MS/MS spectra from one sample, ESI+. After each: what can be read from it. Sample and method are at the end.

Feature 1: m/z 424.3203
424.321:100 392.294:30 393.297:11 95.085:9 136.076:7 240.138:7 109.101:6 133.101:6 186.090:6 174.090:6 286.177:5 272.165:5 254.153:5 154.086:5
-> Losses from the precursor: CH4O to 392.294. By mass alone: 133.101 C10H13+, 109.101 C8H13+, 95.085 C7H11+. Retention time: 14.6 min.

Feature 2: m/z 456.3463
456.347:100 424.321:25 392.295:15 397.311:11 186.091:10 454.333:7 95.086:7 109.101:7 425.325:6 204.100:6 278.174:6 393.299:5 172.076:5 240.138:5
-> Ion formula probably C29H46NO3+. Retention time: 14.6 min.
Peak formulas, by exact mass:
  95.086 C7H11+
  109.101 C8H13+
  172.076 C11H10NO+
  186.091 C12H12NO+
  204.100 C12H14NO2+
  240.138 C16H18NO+
  278.174 C16H24NO3+
  392.295 C27H38NO+
  397.311 C27H41O2+
  424.321 C28H42NO2+
  456.347 C29H46NO3+ (precursor)

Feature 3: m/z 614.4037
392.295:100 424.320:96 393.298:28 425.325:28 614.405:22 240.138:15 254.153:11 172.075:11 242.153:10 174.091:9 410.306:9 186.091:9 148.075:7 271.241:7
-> Formula candidates: C36H56NO7+ 0.51. Assuming C36H56NO7+: peaks explained: 424.320 C28H42NO2+, 410.306 C27H40NO2+, 392.295 C27H38NO+, 271.241 C20H31+, 254.153 C17H20NO+, 242.153 C16H20NO+, 240.138 C16H18NO+, 186.091 C12H12NO+, 174.091 C11H12NO+, 172.075 C11H10NO+, 148.075 C9H10NO+. Retention time: 14.7 min.

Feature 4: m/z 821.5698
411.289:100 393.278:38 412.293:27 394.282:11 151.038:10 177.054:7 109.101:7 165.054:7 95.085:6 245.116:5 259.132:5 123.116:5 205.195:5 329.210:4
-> Possibly a dimer of the ion at 411.289. By mass alone: 109.101 C8H13+, 95.085 C7H11+. Retention time: 14.7 min.

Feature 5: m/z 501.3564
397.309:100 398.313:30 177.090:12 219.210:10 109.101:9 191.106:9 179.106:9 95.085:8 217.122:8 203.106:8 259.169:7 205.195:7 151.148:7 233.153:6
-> Tentatively CCC1(C)CCCC2(C)C1CCC1(C)C2CC(OC(=O)CC(C)O)C2(C)C3=C(CCC12)C(C)OC3=O or a related isomer (C31H48O5, [M+H]+). Retention time: 14.7 min.
Peak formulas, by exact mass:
  95.085 C7H11+
  109.101 C8H13+
  177.090 C11H13O2+
  179.106 C11H15O2+
  191.106 C12H15O2+
  203.106 C13H15O2+
  217.122 C14H17O2+
  219.210 C16H27+
  233.153 C15H21O2+
  259.169 C17H23O2+
  397.309 C27H41O2+
Ranked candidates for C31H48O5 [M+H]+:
  CCC1(C)CCCC2(C)C1CCC1(C)C2CC(OC(=O)CC(C)O)C2(C)C3=C(CCC12)C(C)OC3=O: 0.29
  none of these: 0.71

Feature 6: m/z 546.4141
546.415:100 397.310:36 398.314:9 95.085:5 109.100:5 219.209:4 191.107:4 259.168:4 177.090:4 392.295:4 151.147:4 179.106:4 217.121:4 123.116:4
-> Formula candidates: C33H56NO5+ 0.71. Assuming C33H56NO5+: peaks explained: 397.310 C27H41O2+, 259.168 C17H23O2+, 219.209 C16H27+, 217.121 C14H17O2+, 191.107 C12H15O2+, 179.106 C11H15O2+, 177.090 C11H13O2+, 109.100 C8H13+, 95.085 C7H11+. Retention time: 14.7 min.

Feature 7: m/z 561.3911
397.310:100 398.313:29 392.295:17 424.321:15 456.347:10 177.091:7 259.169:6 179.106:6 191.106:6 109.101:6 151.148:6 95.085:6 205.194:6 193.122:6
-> Formula candidates: C32H53N2O6+ 0.15. By mass alone: 109.101 C8H13+, 95.085 C7H11+. Retention time: 14.8 min.

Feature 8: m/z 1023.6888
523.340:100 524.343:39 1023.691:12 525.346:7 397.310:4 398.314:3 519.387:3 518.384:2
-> Ion formula C62H96NaO10+; adduct and structure open. This ion alone may not settle the call. Some main peaks are unassigned, so the spectrum may be mixed. Retention time: 14.8 min.

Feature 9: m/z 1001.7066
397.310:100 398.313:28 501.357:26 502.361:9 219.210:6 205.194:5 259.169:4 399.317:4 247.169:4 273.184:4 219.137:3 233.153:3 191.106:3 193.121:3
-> Tentatively CCC1(C)CCCC2(C)C1CCC1(C)C2CC(OC(=O)CC(C)O)C2(C)C3=C(CCC12)C(C)OC3=O or a related isomer (C31H48O5, [2M+H]+). This ion alone may not settle the call. Retention time: 14.8 min.
Peak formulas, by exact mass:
  219.210 C16H27+
  259.169 C17H23O2+
  397.310 C27H41O2+
  501.357 C31H49O5+

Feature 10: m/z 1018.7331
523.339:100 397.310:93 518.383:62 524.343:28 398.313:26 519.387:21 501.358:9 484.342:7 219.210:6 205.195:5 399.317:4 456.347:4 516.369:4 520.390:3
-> Ion formula C62H100NO10+; adduct and structure open. This ion alone may not settle the call. Retention time: 14.8 min.

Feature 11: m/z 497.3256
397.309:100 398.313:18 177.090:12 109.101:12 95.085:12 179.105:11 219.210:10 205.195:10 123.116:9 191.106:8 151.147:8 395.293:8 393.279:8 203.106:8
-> Ion formula probably C31H45O5+. Retention time: 14.9 min.
Peak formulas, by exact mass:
  95.085 C7H11+
  109.101 C8H13+
  177.090 C11H13O2+
  179.105 C11H15O2+
  191.106 C12H15O2+
  203.106 C13H15O2+
  219.210 C16H27+
  393.279 C27H37O2+
  395.293 C27H39O2+
  397.309 C27H41O2+

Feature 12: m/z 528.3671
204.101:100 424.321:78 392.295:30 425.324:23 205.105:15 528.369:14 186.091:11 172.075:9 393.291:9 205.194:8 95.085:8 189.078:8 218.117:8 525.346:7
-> C32H50NO5+; most likely C32H49NO5 as [M+H]+. No structure assigned. Retention time: 14.9 min.
Peak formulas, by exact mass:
  95.085 C7H11+
  172.075 C11H10NO+
  186.091 C12H12NO+
  204.101 C12H14NO2+
  218.117 C13H16NO2+
  392.295 C27H38NO+
  424.321 C28H42NO2+
  528.369 C32H50NO5+ (precursor)

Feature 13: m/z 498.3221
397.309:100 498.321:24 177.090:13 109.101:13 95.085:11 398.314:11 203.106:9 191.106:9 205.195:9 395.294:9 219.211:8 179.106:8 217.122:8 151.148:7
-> Formula candidates: C30H44NO5+ 0.46. By mass alone: 109.101 C8H13+, 95.085 C7H11+. Retention time: 14.9 min.

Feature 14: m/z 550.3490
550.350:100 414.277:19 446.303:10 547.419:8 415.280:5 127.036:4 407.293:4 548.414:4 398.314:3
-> C32H49NNaO5+; most likely C32H49NO5 as [M+Na]+. No structure assigned. This ion alone may not settle the call. Retention time: 14.9 min.
Peak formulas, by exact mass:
  127.036 C4H8NaO3+
  550.350 C32H49NNaO5+ (precursor)

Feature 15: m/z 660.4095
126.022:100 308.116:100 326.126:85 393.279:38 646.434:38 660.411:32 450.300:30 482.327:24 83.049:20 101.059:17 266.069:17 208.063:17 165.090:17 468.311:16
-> Unassigned. Retention time: 15.0 min.

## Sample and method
Sample origin: Mycale (sponge)
Preparation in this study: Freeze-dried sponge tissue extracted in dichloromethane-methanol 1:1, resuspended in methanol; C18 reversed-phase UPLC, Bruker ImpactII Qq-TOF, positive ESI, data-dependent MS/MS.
Setting: Solomon Islands
Extract: dichloromethane-methanol (1:1)
Method: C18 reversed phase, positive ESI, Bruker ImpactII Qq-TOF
Material: frozen sponge tissue
Title: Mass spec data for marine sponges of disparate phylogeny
Tags: Marine sponge, Natural products
